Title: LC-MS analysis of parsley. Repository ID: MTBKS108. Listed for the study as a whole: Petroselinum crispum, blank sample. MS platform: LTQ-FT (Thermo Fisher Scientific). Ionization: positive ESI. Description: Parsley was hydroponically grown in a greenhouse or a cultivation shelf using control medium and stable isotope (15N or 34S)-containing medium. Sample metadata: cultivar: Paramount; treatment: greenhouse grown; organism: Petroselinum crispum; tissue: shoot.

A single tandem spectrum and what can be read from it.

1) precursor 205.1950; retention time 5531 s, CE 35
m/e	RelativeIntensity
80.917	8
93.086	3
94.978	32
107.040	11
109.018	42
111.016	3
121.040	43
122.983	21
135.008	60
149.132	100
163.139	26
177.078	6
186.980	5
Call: Ion formula probably C15H25+. Much of the strong signal is not assigned to this ion.
